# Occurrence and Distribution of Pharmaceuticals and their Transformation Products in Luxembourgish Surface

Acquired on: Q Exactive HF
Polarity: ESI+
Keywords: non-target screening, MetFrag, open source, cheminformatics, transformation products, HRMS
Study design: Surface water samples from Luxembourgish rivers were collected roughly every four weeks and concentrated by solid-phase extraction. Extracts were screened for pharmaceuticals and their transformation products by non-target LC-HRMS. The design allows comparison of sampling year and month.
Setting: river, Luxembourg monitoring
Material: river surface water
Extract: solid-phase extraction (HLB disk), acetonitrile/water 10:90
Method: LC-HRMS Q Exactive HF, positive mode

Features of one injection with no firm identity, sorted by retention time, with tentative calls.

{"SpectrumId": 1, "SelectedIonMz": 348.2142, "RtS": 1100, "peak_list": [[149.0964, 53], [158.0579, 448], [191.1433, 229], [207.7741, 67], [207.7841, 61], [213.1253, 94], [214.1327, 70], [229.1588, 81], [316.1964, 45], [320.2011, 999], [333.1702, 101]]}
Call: Composition C18H31NNaO4+; not identified further. Another ion of the same compound would help confirm this.

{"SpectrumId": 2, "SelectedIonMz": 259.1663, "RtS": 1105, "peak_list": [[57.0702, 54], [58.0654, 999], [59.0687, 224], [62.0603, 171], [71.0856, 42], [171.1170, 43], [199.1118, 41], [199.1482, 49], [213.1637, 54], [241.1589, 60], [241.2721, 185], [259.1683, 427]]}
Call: Best ion formula, uncertain: C15H24NaO2+. Another ion of the same compound would help confirm this.

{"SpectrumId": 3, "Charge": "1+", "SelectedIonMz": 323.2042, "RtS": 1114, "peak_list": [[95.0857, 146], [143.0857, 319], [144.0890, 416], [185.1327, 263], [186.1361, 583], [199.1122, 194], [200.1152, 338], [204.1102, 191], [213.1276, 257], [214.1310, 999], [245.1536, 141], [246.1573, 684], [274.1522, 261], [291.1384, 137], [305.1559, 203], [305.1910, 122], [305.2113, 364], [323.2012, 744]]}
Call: Fragments with one fitting formula: 95.0857 C7H11+. No confident formula. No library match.

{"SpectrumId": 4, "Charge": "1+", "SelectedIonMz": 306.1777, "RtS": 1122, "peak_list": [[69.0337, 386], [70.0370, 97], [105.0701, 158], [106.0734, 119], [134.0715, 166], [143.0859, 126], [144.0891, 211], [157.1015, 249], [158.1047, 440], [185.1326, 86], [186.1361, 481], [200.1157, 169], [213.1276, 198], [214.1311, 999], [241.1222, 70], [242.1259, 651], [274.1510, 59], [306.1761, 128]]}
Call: Best ion formula, uncertain: C18H25O4+. What was isolated is the M+1 isotope of that ion.

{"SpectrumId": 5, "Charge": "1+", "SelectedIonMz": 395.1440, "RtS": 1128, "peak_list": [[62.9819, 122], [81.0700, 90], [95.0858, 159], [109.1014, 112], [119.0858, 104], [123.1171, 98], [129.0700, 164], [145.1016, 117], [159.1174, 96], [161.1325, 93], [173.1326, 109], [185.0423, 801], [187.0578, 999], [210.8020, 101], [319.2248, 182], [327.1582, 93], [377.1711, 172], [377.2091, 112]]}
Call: Fragments with one fitting formula: 173.1326 C13H17+, 161.1325 C12H17+, 159.1174 C12H15+, 145.1016 C11H13+, 129.0700 C10H9+, 123.1171 C9H15+, 119.0858 C9H11+, 109.1014 C8H13+, 95.0858 C7H11+, 81.0700 C6H9+. No confident formula. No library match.

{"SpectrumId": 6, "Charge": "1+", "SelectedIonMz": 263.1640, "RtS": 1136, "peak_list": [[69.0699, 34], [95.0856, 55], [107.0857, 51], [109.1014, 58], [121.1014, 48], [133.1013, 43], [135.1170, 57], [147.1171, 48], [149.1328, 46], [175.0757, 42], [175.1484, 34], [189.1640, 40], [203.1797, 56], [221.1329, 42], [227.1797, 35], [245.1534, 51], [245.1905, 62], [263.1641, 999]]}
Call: Composition C16H23O3+; not identified further.
Peaks:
- 263.1641: C16H23O3+ precursor
- 245.1534: C16H21O2+ (H2O lost)
- 189.1640: C14H21+ (C2H2O3 lost)
- 175.1484: C13H19+ (C3H4O3 lost)
- 175.0757: C11H11O2+ (C5H12O lost)
- 149.1328: C11H17+ (C5H6O3 lost)
- 147.1171: C11H15+ (C5H8O3 lost)
- 135.1170: C10H15+ (C6H8O3 lost)
- 133.1013: C10H13+ (C6H10O3 lost)
- 121.1014: C9H13+ (C7H10O3 lost)
- 109.1014: C8H13+ (C8H10O3 lost)
- 107.0857: C8H11+ (C8H12O3 lost)
- 95.0856: C7H11+ (C9H12O3 lost)
- 69.0699: C5H9+ (C11H14O3 lost)

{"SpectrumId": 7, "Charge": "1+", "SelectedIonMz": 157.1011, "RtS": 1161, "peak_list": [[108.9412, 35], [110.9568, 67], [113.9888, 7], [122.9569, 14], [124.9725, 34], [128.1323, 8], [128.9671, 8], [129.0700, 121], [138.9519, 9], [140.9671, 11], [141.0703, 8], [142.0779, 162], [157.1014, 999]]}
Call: Composition C12H13+; not identified further. This scan alone may not settle the call.
Peaks:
- 157.1014: C12H13+ precursor
- 142.0779: C11H10+•
- 141.0703: C11H9+ (CH4 lost)
- 129.0700: C10H9+ (C2H4 lost)

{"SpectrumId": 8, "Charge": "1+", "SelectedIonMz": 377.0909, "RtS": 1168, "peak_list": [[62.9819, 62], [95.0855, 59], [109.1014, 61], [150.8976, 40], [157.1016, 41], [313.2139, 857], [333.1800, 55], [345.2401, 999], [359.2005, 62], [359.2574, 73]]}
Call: Fragments with one fitting formula: 109.1014 C8H13+, 95.0855 C7H11+. No confident formula. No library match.
